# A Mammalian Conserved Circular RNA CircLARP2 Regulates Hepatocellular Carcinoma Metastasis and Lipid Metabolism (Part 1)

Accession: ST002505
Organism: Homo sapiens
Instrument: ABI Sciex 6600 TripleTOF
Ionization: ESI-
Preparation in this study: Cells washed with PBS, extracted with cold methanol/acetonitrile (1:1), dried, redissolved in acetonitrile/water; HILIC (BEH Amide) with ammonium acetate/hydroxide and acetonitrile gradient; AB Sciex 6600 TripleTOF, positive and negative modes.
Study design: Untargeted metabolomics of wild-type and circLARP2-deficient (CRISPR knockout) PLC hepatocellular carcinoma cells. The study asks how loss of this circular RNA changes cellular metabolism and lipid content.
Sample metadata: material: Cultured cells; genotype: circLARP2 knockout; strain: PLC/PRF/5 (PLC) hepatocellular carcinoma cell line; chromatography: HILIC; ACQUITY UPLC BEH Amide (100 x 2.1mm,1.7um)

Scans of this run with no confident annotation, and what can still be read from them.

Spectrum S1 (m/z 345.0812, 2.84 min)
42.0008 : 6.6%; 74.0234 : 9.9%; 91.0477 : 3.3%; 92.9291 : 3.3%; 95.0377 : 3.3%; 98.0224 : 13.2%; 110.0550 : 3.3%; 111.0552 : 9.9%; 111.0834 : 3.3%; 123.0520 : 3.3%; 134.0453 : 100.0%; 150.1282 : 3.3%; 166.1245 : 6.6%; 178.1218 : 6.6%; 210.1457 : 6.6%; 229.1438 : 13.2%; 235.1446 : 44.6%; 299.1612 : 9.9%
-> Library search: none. No confident formula. By mass alone: 74.0234 C2H4NO2-.

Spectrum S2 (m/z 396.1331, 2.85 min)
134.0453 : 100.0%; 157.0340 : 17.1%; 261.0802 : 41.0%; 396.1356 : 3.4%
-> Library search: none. Tentative formulas, best first: C15H26NO9S- (score 0.48, explains 100%).

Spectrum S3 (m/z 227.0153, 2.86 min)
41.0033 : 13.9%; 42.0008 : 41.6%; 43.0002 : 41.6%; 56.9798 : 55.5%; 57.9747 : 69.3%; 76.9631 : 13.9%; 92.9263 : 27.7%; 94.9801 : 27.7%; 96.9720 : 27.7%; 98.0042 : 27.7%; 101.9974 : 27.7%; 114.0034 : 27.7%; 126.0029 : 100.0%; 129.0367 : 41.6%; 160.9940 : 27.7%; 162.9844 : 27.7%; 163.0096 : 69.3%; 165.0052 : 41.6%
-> Best ion formula, uncertain: C8H7N2O4S-. A better scan would help confirm this.

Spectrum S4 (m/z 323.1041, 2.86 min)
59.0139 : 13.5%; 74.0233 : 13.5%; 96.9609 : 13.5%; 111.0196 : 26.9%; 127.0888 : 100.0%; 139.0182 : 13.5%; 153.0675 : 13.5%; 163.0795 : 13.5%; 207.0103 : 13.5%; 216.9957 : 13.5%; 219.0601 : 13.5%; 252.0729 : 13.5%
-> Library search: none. Tentative formulas, best first: C10H19N4O6S- (score 0.11, explains 86%). By mass alone: 127.0888 C6H11N2O-, 74.0233 C2H4NO2-, 59.0139 C2H3O2-.

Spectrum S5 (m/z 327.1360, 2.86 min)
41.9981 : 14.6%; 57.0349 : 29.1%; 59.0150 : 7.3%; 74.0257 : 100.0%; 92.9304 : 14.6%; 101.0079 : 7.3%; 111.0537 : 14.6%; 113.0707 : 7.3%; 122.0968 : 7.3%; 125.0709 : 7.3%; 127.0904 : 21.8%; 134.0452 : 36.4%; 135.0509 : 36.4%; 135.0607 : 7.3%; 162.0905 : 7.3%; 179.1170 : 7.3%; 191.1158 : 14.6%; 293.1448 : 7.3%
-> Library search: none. No confident formula. By mass alone: 74.0257 C2H4NO2-, 59.0150 C2H3O2-, 57.0349 C3H5O-. Commonly read as 74.0257 (glycinate), though other structures fit.

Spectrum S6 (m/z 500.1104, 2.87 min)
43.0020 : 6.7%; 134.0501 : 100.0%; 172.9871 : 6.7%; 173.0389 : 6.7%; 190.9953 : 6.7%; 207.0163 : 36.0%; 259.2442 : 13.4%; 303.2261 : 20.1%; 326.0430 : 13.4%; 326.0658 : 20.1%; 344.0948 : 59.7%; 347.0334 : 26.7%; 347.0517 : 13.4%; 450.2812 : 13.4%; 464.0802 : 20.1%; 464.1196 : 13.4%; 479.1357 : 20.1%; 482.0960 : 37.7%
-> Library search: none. Tentative formulas, best first: C24H17F3N3O6- (score 0.20, explains 65%). Neutral losses: H2O to 482.0960.

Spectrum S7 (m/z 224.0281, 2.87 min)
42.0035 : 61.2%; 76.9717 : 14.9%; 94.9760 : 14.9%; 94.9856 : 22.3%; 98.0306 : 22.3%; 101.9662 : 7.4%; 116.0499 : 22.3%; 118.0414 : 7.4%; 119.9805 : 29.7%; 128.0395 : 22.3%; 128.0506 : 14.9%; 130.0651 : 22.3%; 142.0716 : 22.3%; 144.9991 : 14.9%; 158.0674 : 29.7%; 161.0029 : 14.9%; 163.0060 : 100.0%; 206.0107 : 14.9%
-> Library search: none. No confident formula. Neutral losses: C5H7NO3 to 94.9856.

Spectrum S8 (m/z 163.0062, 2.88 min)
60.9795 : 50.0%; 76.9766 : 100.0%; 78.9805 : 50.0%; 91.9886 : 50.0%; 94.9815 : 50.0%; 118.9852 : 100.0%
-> Reads as inorganic or metal-containing ion.

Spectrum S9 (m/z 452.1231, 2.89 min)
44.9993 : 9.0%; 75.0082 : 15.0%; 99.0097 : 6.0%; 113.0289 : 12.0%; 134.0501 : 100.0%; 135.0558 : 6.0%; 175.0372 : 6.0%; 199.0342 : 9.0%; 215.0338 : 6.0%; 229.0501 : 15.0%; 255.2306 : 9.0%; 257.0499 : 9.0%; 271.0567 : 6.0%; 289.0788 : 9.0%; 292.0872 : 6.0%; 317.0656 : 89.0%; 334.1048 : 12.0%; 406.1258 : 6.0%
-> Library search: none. No confident formula. By mass alone: 99.0097 C4H3O3-, 75.0082 C2H3O3-.

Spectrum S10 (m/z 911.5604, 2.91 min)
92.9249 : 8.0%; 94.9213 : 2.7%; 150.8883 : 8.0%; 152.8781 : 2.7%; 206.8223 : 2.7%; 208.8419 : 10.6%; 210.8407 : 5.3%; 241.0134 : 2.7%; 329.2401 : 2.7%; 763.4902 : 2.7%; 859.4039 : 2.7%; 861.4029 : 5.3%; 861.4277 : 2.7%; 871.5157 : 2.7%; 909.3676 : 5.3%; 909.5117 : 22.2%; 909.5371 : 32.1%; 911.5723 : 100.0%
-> Best ion formula, uncertain: C49H84O13P-. The spectrum may be mixed.

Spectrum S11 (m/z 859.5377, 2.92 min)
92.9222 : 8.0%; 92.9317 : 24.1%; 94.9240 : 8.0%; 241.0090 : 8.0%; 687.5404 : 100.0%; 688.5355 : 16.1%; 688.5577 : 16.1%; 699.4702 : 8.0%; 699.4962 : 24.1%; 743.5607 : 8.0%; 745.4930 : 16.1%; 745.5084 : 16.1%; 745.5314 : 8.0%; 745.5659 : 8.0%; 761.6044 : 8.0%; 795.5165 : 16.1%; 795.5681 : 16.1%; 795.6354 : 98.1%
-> Probably PI 36:3, C45H81O13P, as [M-H]-.
Peaks:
  687.5404 = C39H75O9- loss of C6H5O4P
  699.4962 = C39H72O8P- loss of C6H8O5
  745.4930 = C43H69O10- loss of C2H11O3P
  795.5165 = C44H76O10P- loss of CH2O2 + H2O

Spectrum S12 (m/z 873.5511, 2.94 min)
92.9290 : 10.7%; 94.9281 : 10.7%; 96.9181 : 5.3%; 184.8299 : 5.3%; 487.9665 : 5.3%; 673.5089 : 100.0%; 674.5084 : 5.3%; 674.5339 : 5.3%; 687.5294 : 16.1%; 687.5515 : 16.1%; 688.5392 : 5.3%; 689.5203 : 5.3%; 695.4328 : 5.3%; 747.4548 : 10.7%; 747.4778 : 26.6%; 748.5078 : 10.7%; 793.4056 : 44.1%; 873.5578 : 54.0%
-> Best ion formula, uncertain: C43H81F3N2O10P-. Another ion of the same compound would help confirm this.

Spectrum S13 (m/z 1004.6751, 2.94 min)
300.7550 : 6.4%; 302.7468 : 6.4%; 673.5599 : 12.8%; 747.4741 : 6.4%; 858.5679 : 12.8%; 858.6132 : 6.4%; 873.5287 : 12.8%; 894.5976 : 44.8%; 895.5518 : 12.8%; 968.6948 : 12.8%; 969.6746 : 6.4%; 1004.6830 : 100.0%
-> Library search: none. No confident formula. Neutral losses: HCl to 968.6948, C6H10O4 to 858.6132.

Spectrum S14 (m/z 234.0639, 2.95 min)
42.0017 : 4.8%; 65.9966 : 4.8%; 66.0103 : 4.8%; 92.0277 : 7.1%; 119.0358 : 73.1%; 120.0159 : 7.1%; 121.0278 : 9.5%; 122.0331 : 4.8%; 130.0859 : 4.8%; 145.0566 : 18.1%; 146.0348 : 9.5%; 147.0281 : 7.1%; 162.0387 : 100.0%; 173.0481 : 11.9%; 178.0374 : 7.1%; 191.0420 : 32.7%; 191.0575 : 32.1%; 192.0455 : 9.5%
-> C9H8N5O3-; most likely C9H9N5O3 as [M-H]-. No structure assigned. Some main peaks are unassigned, so the spectrum may be mixed.

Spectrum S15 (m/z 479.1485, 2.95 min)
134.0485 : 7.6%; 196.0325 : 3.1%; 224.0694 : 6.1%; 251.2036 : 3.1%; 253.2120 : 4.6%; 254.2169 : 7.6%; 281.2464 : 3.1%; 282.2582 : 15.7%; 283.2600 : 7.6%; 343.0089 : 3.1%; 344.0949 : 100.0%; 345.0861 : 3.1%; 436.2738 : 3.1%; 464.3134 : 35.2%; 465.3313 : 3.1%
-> Best ion formula, uncertain: C30H23O6-. Possibly formed in the source. Some main peaks are unassigned, so the spectrum may be mixed.

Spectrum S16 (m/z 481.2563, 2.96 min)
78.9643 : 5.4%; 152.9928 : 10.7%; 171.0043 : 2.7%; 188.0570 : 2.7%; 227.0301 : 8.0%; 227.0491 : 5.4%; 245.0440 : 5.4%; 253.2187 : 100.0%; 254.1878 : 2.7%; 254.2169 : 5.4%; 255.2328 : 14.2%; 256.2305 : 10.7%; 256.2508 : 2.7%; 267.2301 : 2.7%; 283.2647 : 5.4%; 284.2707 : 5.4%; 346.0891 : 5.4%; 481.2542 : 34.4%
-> A weak lead: LPG 16:1, C22H43O9P, [M-H]-.
Peaks:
  253.2187 = C16H29O2-
  255.2328 = C16H31O2-
  283.2647 = C18H35O2- loss of C4H7O7P
  481.2542 = precursor

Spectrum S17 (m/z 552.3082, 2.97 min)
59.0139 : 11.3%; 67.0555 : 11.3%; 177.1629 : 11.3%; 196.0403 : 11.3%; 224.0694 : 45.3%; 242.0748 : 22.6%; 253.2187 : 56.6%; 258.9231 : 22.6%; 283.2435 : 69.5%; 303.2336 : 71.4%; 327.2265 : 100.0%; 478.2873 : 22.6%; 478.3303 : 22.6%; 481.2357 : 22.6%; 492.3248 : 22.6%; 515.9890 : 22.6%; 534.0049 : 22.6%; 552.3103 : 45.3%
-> C29H47NO7P-; most likely C29H48NO7P as [M-H]-. No structure assigned. Likely class: Glycerophospholipids. A better scan would help confirm this.
Peaks:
  59.0139 = C2H3O2-
  67.0555 = C5H7-
  224.0694 = C7H15NO5P-
  253.2187 = C16H29O2-
  283.2435 = C21H31-
  303.2336 = C20H31O2-
  481.2357 = C25H38O7P- loss of C4H9N
  552.3103 = precursor
Possible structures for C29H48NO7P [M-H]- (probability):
  CCC=CCC=CCC=CCC=CCC=CCC=CCCC(=O)OCC(O)COP(=O)(O)OCCN(C)C (in silico) (0.12)
  none of these (0.88)

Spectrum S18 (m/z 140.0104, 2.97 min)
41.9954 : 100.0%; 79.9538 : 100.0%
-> Best ion formula, uncertain: C4H2N3O3-. A better scan would help confirm this. Some main peaks are unassigned, so the spectrum may be mixed.

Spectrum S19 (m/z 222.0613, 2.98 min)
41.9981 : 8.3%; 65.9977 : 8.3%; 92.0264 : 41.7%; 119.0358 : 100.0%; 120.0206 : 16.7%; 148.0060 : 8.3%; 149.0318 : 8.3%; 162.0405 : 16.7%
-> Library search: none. Tentative formulas, best first: C7H12NO7- (score 0.54, explains 92%). Assuming C7H12NO7-: fragments: 162.0405 C5H8NO5-, 119.0358 C4H7O4-, 65.9977 C3NO-, 41.9981 CNO-. Neutral losses: C2H4O2 to 162.0405.

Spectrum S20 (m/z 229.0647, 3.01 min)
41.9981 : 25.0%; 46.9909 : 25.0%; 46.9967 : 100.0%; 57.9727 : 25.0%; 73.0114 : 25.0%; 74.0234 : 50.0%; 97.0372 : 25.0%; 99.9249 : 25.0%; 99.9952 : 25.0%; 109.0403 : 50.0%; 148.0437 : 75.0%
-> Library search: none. Tentative formulas, best first: C9H13N2O3S- (score 0.36, explains 63%). By mass alone: 74.0234 C2H4NO2-. Commonly read as 74.0234 (glycinate), though other structures fit.

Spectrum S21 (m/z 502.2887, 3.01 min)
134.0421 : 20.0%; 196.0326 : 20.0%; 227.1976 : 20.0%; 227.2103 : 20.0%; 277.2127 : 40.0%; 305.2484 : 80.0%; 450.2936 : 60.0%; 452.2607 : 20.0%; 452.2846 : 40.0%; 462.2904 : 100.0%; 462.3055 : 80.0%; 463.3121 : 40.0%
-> Best ion formula, uncertain: C23H46NNaO7P-. Another ion of the same compound would help confirm this.

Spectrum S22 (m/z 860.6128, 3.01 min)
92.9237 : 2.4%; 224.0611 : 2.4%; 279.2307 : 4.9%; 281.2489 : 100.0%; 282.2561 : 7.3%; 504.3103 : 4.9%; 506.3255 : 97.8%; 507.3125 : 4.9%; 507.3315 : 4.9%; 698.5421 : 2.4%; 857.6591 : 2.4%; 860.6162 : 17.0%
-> C46H86NO13-; most likely C46H87NO13 as [M-H]-. No structure assigned. A better scan would help confirm this. The spectrum may be mixed.
Peaks:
  279.2307 = C18H31O2-
  281.2489 = C18H33O2-
  507.3125 = C25H47O10-
  860.6162 = precursor

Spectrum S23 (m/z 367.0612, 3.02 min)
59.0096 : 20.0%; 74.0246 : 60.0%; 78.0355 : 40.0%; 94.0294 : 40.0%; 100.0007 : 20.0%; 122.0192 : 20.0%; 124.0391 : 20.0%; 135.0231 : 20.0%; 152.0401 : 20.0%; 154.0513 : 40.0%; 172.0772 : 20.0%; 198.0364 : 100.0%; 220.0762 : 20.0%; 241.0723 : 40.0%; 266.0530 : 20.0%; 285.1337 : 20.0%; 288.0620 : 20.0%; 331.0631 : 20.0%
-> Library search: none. No confident formula. By mass alone: 78.0355 C5H4N-, 74.0246 C2H4NO2-. Commonly read as 74.0246 (glycinate), though other structures fit.

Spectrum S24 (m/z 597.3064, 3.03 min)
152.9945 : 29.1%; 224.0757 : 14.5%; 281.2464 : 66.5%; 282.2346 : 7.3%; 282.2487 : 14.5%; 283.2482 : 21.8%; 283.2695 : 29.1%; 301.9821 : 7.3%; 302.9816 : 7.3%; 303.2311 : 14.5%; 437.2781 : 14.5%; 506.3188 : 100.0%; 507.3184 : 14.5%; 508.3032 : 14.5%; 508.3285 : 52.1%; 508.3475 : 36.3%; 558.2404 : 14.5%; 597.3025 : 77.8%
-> Best ion formula, uncertain: C27H50O12P-. This spectrum alone may not be enough to confirm it.

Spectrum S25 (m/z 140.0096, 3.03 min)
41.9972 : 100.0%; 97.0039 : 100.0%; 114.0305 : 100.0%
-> Best ion formula, uncertain: C4H2N3O3-. A better scan would help confirm this.
Peaks:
  41.9972 = CNO- loss of C3H2N2O2
  97.0039 = C3HN2O2- loss of HNCO
